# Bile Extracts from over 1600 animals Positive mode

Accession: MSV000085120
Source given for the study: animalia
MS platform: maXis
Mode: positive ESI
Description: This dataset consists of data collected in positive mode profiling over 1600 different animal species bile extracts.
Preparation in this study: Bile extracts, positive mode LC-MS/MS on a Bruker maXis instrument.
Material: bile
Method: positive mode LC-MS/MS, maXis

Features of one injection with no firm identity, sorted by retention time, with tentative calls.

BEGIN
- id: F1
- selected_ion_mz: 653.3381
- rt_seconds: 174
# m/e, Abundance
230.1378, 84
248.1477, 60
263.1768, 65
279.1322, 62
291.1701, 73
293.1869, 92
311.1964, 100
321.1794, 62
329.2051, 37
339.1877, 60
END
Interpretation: No formula scored well. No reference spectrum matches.

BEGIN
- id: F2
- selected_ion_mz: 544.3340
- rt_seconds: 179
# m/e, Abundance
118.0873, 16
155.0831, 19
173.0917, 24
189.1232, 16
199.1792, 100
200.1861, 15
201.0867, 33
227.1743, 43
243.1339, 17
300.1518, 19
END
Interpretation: Fragments with one fitting formula: 118.0873 C5H12NO2+. No formula scored well. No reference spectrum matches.

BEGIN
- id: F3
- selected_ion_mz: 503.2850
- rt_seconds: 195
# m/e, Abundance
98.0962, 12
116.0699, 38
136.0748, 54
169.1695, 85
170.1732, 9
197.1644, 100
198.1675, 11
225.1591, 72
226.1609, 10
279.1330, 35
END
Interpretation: Fragments with one fitting formula: 169.1695 C10H21N2+, 116.0699 C5H10NO2+, 98.0962 C6H12N+. No formula scored well. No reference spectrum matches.

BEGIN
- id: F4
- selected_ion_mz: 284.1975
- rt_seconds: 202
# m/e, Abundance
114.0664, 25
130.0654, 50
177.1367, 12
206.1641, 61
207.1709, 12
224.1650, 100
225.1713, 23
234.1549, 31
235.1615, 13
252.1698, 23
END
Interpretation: Tentative composition C14H26N3O3+. This scan alone may not settle the call. Estimated probability 0.70.
Peak formulas, by exact mass: m/z 114.0664 C4H8N3O+; m/z 130.0654 C9H8N+; m/z 177.1367 C11H17N2+; m/z 206.1641 C12H20N3+ (C2H6O3 lost); m/z 207.1709 C9H23N2O3+ (C5H3N lost); m/z 224.1650 C13H22NO2+ (CH4N2O lost); m/z 252.1698 C13H22N3O2+ (CH4O lost)

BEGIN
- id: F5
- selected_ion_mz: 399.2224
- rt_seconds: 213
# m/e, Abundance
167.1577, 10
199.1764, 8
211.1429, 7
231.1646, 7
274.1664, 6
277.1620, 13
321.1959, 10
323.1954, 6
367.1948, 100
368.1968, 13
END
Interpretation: Losses from the precursor: CH4O to 367.1948. No formula scored well. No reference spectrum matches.

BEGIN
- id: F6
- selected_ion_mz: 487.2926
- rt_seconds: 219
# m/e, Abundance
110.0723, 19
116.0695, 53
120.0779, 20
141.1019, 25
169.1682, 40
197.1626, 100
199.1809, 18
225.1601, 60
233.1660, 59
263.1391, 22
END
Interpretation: Fragments with one fitting formula: 169.1682 C10H21N2+, 116.0695 C5H10NO2+. No formula scored well. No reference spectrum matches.

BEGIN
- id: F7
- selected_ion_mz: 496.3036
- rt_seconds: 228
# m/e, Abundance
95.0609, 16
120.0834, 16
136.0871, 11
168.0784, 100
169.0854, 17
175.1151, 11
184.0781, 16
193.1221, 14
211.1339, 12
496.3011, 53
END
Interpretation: Fragments with one fitting formula: 95.0609 C5H7N2+. No formula scored well. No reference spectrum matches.

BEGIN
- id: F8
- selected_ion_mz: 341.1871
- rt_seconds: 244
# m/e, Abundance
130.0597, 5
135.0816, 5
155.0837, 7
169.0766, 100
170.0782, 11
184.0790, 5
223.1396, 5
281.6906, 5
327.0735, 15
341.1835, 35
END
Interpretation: Tentative composition C20H25N2O3+. This scan alone may not settle the call. Estimated probability 0.83.
Peak formulas, by exact mass: m/z 135.0816 C9H11O+; m/z 155.0837 C12H11+; m/z 169.0766 C11H9N2+; m/z 341.1835 C20H25N2O3+ (precursor)

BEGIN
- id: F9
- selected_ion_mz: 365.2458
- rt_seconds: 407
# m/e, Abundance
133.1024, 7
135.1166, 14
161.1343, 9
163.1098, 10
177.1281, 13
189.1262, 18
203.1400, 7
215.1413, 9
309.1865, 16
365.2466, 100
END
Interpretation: Ranked ion formulas (unconfirmed): C25H33O2+ (score 0.90, explains 85%). Under C25H33O2+: fragment formulas: 309.1865 C21H25O2+, 215.1413 C15H19O+, 189.1262 C13H17O+, 177.1281 C12H17O+, 163.1098 C11H15O+, 135.1166 C10H15+, 133.1024 C10H13+. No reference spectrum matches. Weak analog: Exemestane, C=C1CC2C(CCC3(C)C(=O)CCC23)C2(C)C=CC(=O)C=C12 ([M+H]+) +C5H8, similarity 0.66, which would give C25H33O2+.

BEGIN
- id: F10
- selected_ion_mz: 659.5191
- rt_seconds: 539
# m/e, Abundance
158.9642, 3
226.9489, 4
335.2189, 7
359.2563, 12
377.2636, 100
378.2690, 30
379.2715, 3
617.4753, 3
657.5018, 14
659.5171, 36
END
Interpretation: Tentative composition C39H72NaO6+.

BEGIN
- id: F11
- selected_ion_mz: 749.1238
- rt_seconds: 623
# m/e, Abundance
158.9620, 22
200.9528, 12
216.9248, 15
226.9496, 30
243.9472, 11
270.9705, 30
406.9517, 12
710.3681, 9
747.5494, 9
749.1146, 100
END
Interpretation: Ranked ion formulas (unconfirmed): C23H35N4O20P2+ (score 0.09, explains 87%). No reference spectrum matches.
